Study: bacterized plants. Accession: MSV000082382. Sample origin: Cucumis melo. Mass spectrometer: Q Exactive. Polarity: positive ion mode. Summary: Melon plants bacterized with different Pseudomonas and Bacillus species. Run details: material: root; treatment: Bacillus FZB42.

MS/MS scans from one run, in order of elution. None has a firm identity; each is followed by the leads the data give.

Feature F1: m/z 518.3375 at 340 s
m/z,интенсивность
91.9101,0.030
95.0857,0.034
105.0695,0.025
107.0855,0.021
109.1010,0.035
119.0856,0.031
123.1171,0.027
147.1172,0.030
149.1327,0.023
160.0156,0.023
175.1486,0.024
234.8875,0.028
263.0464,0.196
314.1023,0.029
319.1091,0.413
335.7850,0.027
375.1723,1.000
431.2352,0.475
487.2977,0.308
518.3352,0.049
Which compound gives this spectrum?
Candidate ion formulas, none certain: C32H44N3O3+, score 0.14. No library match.

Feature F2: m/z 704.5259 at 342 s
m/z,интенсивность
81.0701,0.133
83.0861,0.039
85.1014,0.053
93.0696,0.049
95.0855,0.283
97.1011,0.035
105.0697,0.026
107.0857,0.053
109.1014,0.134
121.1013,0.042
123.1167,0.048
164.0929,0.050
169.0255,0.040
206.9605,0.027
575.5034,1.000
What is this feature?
Peaks explained: 575.5034 C37H67O4+, 109.1014 C8H13+, 95.0855 C7H11+. Tentatively CCCCCC=CCC=CCCCCCCCC(=O)OC(COC(=O)CCCCCCCCCCCCCCC)COP(=O)(O)OC or a related isomer (C38H71O8P, [M+NH4]+). Class: Glycerophospholipids.
Possible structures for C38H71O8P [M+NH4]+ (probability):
- CCCCCC=CCC=CCCCCCCCC(=O)OC(COC(=O)CCCCCCCCCCCCCCC)COP(=O)(O)OC (0.55)
- CCCCCC=CCC=CCCCCCCCC(=O)OCC(COP(=O)(O)OC)OC(=O)CCCCCCCCCCCCCCC (in silico) (0.04)
- CCCCCC=CCCCCCCCC(=O)OCC(COP(=O)(O)OC)OC(=O)CCCCCCCC=CCCCCCCCCC (0.03)
- none of these (0.38)

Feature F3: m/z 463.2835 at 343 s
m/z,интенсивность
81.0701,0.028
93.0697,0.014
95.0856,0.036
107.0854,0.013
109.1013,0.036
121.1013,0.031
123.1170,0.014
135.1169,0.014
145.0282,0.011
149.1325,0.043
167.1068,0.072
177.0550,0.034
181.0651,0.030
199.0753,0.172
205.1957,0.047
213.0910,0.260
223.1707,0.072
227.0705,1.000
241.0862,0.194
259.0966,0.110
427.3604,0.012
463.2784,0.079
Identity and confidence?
Candidate ion formulas, none certain: C30H39O4+, score 0.40. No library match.

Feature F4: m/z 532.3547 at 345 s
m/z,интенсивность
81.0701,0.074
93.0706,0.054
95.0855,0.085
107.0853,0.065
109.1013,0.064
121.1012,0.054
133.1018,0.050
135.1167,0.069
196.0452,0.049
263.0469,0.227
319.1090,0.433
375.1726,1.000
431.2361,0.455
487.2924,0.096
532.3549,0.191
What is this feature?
By mass alone: 135.1167 C10H15+, 109.1013 C8H13+, 107.0853 C8H11+, 95.0855 C7H11+, 81.0701 C6H9+. Candidate ion formulas, none certain: C31H51NO4P+, score 0.67. The first would be C31H50NO4P as [M+H]+. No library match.

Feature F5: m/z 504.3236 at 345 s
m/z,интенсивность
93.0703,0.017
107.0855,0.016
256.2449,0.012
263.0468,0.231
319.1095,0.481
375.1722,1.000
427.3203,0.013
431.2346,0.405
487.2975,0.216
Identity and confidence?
Losses from the precursor: NH3 to 487.2975. Fragment formulas: 431.2346 C25H36O4P+, 375.1722 C21H28O4P+, 319.1095 C17H20O4P+, 263.0468 C13H12O4P+. Tentatively CC(C)(C)c1cc2c(c(C(C)(C)C)c1)OP(=O)(O)Oc1c(cc(C(C)(C)C)cc1C(C)(C)C)C2 (C29H43O4P, [M+NH4]+).
Possible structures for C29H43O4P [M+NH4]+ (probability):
- CC(C)(C)c1cc2c(c(C(C)(C)C)c1)OP(=O)(O)Oc1c(cc(C(C)(C)C)cc1C(C)(C)C)C2 (0.63)
- none of these (0.37)

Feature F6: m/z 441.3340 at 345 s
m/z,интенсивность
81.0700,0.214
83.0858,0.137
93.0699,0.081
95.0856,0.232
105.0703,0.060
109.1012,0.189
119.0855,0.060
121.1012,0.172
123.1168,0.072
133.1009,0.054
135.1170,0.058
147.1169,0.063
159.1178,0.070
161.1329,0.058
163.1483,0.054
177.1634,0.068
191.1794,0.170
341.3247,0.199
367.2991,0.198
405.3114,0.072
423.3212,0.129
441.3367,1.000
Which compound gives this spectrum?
Losses from the precursor: 2 H2O to 405.3114. Main product ions: 191.1794 C14H23+, 121.1012 C9H13+, 109.1012 C8H13+, 95.0856 C7H11+, 83.0858 C6H11+, 81.0700 C6H9+. Ion formula probably C27H46NaO3+.
Possible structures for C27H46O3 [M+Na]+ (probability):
- cholestan-6-oxo-3,5-diol (LMST01010126), CC(C)CCCC(C)C1CCC2C3CC(=O)C4(O)CC(O)CCC4(C)C3CCC12C (0.22)
- Secosterol-A, CC(C)CCCC(C)C1CCC2C(CC=O)C(C3(C)CCC(O)CC3=O)CCC12C (0.03)
- none of these (0.75)

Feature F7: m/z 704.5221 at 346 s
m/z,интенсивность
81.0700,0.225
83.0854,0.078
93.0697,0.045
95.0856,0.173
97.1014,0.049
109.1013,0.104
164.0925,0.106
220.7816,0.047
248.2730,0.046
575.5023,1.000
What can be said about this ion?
Tentatively CCCCCC=CCC=CCCCCCCCC(=O)OC(COC(=O)CCCCCCCCCCCCCCC)COP(=O)(O)OC or a related isomer (C38H71O8P, [M+NH4]+). Class: Glycerophospholipids.
Possible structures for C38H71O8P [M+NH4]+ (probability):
- CCCCCC=CCC=CCCCCCCCC(=O)OC(COC(=O)CCCCCCCCCCCCCCC)COP(=O)(O)OC (0.53)
- CCCCCC=CCC=CCCCCCCCC(=O)OCC(COP(=O)(O)OC)OC(=O)CCCCCCCCCCCCCCC (in silico) (0.04)
- CCCCCC=CCCCCCCCC(=O)OCC(COP(=O)(O)OC)OC(=O)CCCCCCCC=CCCCCCCCCC (0.03)
- none of these (0.40)

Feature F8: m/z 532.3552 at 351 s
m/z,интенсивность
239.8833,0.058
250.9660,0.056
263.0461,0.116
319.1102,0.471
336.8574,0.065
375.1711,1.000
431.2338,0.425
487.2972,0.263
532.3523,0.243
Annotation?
Losses from the precursor: C2H7N to 487.2972. Candidate ion formulas, none certain: C31H51NO4P+, score 0.31. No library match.

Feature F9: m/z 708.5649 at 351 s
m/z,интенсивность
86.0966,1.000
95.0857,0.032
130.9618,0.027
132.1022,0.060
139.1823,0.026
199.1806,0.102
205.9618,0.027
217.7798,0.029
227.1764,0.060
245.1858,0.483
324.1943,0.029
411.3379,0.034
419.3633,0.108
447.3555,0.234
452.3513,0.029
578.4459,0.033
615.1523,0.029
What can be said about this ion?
Ion formula probably C39H74N5O6+. Another ion of the same compound would help confirm this.

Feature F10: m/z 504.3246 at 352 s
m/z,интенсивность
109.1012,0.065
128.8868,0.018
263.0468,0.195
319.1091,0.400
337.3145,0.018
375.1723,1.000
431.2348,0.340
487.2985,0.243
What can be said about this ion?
Losses from the precursor: NH3 to 487.2985. Tentatively CC(C)(C)c1cc2c(c(C(C)(C)C)c1)OP(=O)(O)Oc1c(cc(C(C)(C)C)cc1C(C)(C)C)C2 (C29H43O4P, [M+NH4]+).
Possible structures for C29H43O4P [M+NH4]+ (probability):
- CC(C)(C)c1cc2c(c(C(C)(C)C)c1)OP(=O)(O)Oc1c(cc(C(C)(C)C)cc1C(C)(C)C)C2 (0.63)
- none of these (0.37)

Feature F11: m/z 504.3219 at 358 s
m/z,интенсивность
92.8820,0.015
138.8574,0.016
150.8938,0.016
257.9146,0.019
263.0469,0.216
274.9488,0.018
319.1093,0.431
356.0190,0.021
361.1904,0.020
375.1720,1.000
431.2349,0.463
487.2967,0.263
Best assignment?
Losses from the precursor: NH3 to 487.2967. Fragment formulas: 487.2967 C29H44O4P+, 431.2349 C25H36O4P+, 375.1720 C21H28O4P+, 319.1093 C17H20O4P+. Tentatively CC(C)(C)c1cc2c(c(C(C)(C)C)c1)OP(=O)(O)Oc1c(cc(C(C)(C)C)cc1C(C)(C)C)C2 (C29H43O4P, [M+NH4]+).
Possible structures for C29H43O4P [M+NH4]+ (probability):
- CC(C)(C)c1cc2c(c(C(C)(C)C)c1)OP(=O)(O)Oc1c(cc(C(C)(C)C)cc1C(C)(C)C)C2 (0.63)
- none of these (0.37)

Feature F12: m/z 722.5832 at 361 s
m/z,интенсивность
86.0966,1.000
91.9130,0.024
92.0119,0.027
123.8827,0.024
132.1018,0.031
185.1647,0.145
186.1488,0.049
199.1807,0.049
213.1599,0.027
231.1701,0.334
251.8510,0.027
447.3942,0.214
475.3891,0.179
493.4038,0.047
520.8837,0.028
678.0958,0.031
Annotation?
Ion formula probably C40H76N5O6+. A better scan would help confirm this.

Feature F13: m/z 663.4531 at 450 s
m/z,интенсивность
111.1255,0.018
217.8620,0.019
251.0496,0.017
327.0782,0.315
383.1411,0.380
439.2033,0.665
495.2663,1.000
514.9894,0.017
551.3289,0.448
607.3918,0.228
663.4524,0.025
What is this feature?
Losses from the precursor: C4H8 to 607.3918. Peaks explained: 607.3918 C38H56O4P+, 551.3289 C34H48O4P+, 495.2663 C30H40O4P+, 439.2033 C26H32O4P+, 383.1411 C22H24O4P+, 327.0782 C18H16O4P+. [M+H]+ of C42H63O4P, probably Tris(2,4-di-tert-butylphenyl)phosphate, CC(C)(C)c1ccc(OP(=O)(Oc2ccc(C(C)(C)C)cc2C(C)(C)C)Oc2ccc(C(C)(C)C)cc2C(C)(C)C)c(C(C)(C)C)c1. Class: Organic phosphoric acids and derivatives.
Possible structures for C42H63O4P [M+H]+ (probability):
- Tris(2,4-di-tert-butylphenyl)phosphate, CC(C)(C)c1ccc(OP(=O)(Oc2ccc(C(C)(C)C)cc2C(C)(C)C)Oc2ccc(C(C)(C)C)cc2C(C)(C)C)c(C(C)(C)C)c1 (0.77)
- tris(3,5-ditert-butylphenyl) phosphate, CC(C)(C)c1cc(OP(=O)(Oc2cc(C(C)(C)C)cc(C(C)(C)C)c2)Oc2cc(C(C)(C)C)cc(C(C)(C)C)c2)cc(C(C)(C)C)c1 (0.04)
- none of these (0.19)

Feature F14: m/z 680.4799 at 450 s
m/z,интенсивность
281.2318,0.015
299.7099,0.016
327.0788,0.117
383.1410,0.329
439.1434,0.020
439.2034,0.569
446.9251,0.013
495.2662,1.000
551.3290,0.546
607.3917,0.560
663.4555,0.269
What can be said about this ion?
Losses from the precursor: NH3 to 663.4555. Peaks explained: 607.3917 C38H56O4P+, 495.2662 C30H40O4P+, 439.2034 C26H32O4P+. [M+NH4]+ of C42H63O4P, probably Tris(2,4-di-tert-butylphenyl)phosphate, CC(C)(C)c1ccc(OP(=O)(Oc2ccc(C(C)(C)C)cc2C(C)(C)C)Oc2ccc(C(C)(C)C)cc2C(C)(C)C)c(C(C)(C)C)c1.
Possible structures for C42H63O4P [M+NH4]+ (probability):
- Tris(2,4-di-tert-butylphenyl)phosphate, CC(C)(C)c1ccc(OP(=O)(Oc2ccc(C(C)(C)C)cc2C(C)(C)C)Oc2ccc(C(C)(C)C)cc2C(C)(C)C)c(C(C)(C)C)c1 (0.84)
- none of these (0.16)

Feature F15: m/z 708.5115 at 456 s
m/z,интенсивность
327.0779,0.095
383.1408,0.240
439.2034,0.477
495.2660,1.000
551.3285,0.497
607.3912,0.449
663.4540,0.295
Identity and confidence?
Losses from the precursor: C2H7N to 663.4540. Candidate ion formulas, none certain: C44H71NO4P+, score 0.10. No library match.

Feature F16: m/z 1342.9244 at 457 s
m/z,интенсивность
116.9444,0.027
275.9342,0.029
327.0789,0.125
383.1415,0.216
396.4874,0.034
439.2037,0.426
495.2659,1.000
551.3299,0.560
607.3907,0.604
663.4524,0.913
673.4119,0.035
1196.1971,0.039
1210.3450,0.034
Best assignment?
Ion formula probably C84H130NO8P2+. Another ion of the same compound would help confirm this. Much of the strong signal is not assigned to this ion.

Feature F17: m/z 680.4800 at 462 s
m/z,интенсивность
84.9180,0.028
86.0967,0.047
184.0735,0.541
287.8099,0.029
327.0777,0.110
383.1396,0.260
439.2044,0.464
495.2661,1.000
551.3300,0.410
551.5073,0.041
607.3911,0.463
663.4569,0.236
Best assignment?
Main product ions: 495.2661 C30H40O4P+, 439.2044 C26H32O4P+, 184.0735 C5H15NO4P+. Ion formula probably C42H67NO4P+.

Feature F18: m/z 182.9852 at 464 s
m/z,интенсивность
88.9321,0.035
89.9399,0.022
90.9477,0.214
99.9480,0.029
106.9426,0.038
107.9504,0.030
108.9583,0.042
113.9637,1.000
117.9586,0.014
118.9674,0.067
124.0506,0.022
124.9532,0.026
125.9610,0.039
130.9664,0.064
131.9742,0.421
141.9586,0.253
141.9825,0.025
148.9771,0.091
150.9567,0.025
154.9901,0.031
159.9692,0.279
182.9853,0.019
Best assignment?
Probably not a sample metabolite as such: iron adduct ion, FeC5H7N2O2+.

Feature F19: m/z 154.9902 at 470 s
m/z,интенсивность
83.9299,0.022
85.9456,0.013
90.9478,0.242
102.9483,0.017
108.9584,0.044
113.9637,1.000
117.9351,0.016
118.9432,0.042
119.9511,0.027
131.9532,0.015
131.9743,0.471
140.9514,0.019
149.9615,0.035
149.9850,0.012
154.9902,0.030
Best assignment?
Likely inorganic or metal-containing ion.

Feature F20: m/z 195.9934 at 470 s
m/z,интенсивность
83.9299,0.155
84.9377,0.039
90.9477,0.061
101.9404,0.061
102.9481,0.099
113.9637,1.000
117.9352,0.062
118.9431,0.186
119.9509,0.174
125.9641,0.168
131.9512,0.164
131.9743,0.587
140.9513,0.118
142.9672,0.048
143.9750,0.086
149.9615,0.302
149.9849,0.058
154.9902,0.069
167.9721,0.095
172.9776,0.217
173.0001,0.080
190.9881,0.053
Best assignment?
Likely inorganic or metal-containing ion.

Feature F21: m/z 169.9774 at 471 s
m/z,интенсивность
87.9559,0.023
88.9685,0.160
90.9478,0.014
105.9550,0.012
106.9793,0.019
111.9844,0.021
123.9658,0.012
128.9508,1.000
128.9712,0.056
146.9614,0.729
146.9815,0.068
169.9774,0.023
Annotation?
Likely inorganic or metal-containing ion.

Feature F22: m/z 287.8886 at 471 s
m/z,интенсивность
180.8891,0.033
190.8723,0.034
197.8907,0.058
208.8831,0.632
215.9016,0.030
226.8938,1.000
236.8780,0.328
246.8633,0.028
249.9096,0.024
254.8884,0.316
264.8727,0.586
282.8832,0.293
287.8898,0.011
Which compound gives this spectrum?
Likely inorganic or metal-containing ion.
